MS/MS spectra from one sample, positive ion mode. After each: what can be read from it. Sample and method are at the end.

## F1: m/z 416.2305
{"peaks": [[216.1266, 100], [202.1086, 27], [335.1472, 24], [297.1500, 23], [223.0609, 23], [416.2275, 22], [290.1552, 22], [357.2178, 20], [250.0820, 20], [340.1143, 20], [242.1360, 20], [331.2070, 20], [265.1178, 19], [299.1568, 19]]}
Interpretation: Ion formula probably C21H30N5O4+. A better scan would help confirm this. Eluted at 178 s.

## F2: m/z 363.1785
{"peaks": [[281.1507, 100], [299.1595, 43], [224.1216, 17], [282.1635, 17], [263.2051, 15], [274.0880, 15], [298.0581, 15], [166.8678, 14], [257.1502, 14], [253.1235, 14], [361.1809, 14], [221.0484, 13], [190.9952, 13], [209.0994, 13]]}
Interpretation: Ion formula probably C20H27O6+. A better scan would help confirm this. Much of the strong signal is not assigned to this ion. Eluted at 185 s.

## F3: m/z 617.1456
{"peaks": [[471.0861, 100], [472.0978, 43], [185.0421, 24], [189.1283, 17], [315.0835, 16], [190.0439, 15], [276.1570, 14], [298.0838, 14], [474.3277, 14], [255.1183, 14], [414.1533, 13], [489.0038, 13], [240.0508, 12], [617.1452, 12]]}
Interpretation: Composition C27H30NaO15+; not identified further. A better scan would help confirm this. Confidence 0.95. Eluted at 190 s.
Peaks: 617.1452 C27H30NaO15+ precursor | 414.1533 C19H26O10+• | 315.0835 C15H16NaO6+ | 298.0838 C17H14O5+• | 185.0421 C6H10NaO5+

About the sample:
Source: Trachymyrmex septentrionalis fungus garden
Mass spectrometer: maXis
Extract: dichloromethane/methanol
Method: C18 reversed phase, ESI, maXis Q-TOF
Material: fungus garden
Dataset: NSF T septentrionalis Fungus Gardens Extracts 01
